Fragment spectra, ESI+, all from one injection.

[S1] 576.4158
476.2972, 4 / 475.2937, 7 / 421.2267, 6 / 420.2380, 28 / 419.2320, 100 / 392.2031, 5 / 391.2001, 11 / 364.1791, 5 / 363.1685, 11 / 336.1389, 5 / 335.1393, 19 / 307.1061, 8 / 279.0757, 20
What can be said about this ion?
Ranked ion formulas (unconfirmed): C34H59NO4P+, score 0.09. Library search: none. Elutes at 733 s.

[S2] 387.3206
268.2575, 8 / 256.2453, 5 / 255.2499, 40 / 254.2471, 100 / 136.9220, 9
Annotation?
Ion formula probably C21H43N2O4+. Elutes at 440 s.
Chance of each structure for C21H42N2O4 [M+H]+: CCCCCCCCCCCCCC(=O)NCCN(CCO)CCC(=O)O: 0.36; CCCCCCCCCCCCCC(=O)NCCN(CCO)C(C)C(=O)O: 0.10; something else: 0.54
Assigned peaks: 254.2471: C16H32NO+

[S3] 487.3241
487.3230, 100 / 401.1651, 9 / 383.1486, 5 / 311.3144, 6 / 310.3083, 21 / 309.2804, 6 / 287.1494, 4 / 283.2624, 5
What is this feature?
Ion formula probably C24H48NaO8+. This scan alone may not settle the call. Elutes at 502 s.

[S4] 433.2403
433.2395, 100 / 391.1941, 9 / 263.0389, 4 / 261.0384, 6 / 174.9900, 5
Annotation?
Ion C19H38NaO9+, likely [M+Na]+ of C19H38O9; structure open. This scan alone may not settle the call. Elutes at 267 s.
Chance of each structure for C19H38O9 [M+Na]+: CCCCOCCOCCOCCOCCOCCOCCOCCC(=O)O: 0.16; something else: 0.84
Assigned peaks: 433.2395: C19H38NaO9+ (precursor); 391.1941: C16H32NaO9+ loss of C3H6; 263.0389: C7H12NaO9+

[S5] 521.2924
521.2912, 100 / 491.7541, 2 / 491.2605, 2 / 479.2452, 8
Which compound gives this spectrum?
Ion formula probably C30H38FN4O3+. Elutes at 279 s.
Assigned peaks: 521.2912: C30H38FN4O3+ (precursor); 479.2452: C27H32FN4O3+ loss of C3H6

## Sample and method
Study organism: Homo sapiens
Acquired on: maXis
Health: no asthma
Material: child mattress dust
Title: Mattress Dust
Keywords: asthma
